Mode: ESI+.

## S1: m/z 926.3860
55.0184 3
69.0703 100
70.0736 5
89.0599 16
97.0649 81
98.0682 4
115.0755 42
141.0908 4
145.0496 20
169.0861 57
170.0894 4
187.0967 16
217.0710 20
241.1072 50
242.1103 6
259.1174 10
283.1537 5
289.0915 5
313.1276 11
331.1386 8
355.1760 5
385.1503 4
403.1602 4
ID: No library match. No formula scored well. Small ions: 89.0599 C4H9O2+, 69.0703 C5H9+. Often a marker: 89.0599 (polyethylene glycol unit); isomers are possible. Retention 5.3 min.

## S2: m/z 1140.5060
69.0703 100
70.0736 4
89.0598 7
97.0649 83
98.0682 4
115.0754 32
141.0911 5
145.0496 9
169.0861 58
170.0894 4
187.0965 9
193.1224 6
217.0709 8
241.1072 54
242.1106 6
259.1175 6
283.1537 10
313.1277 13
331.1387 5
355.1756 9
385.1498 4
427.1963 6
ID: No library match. No formula scored well. Small ions: 89.0598 C4H9O2+, 69.0703 C5H9+. Retention 5.3 min.

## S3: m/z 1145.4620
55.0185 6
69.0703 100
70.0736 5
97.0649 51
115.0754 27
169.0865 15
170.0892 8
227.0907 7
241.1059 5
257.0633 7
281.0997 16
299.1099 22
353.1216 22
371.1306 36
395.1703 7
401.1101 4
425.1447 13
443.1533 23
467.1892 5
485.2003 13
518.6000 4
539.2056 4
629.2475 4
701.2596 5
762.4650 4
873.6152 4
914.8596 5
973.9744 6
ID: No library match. No formula scored well. Small ions: 69.0703 C5H9+, 55.0185 C3H3O+. Retention 5.3 min.

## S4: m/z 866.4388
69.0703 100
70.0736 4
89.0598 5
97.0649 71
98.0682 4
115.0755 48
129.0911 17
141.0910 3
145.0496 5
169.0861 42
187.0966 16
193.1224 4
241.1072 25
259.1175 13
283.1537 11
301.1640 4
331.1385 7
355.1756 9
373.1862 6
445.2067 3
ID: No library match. No formula scored well. Small ions: 89.0598 C4H9O2+, 69.0703 C5H9+. Retention 5.3 min.

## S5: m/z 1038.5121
69.0703 100 C5H9+
70.0736 4
89.0598 5 C4H9O2+
97.0649 82 C6H9O+
98.0681 3
115.0754 45 C6H11O2+
141.0910 4 C8H13O2+
145.0497 5 C6H9O4+
169.0861 55 C9H13O3+
170.0894 3
187.0966 12 C9H15O4+
193.1224 6 C12H17O2+
211.1332 3
241.1072 36 C12H17O5+
242.1107 4
259.1174 9 C12H19O6+
283.1536 16 C15H23O5+
301.1639 3
313.1282 4 C15H21O7+
331.1389 5 C15H23O8+
355.1756 12 C18H27O7+
373.1855 4
427.1969 4 C21H31O9+
ID: Tentative composition C48H80NO23+. Retention 5.3 min.

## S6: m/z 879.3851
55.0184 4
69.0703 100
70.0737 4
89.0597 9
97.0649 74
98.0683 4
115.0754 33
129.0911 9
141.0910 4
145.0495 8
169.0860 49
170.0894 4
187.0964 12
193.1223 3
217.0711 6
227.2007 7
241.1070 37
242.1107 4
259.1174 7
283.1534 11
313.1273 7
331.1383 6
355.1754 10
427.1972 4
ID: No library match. No formula scored well. Small ions: 89.0597 C4H9O2+, 69.0703 C5H9+. Retention 5.3 min.

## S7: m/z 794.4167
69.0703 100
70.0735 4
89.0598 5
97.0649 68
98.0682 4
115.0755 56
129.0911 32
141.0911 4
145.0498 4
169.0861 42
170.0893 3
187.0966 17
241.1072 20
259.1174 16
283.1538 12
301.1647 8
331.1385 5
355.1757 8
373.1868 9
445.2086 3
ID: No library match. No formula scored well. Small ions: 89.0598 C4H9O2+, 69.0703 C5H9+. Retention 5.3 min.

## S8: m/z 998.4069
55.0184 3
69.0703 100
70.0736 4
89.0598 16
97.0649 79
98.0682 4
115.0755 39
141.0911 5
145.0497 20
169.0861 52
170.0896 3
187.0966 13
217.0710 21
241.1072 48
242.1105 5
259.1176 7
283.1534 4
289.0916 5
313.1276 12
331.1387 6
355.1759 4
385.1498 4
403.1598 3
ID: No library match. No formula scored well. Small ions: 89.0598 C4H9O2+, 69.0703 C5H9+. Often a marker: 89.0598 (polyethylene glycol unit); isomers are possible. Retention 5.3 min.

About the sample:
Source: Rattus norvegicus
Instrument: Q Exactive
Study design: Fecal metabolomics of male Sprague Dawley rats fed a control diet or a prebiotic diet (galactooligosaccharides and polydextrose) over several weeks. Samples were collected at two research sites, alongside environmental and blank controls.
Material: feces
Title: ONR RatStudy
Accession: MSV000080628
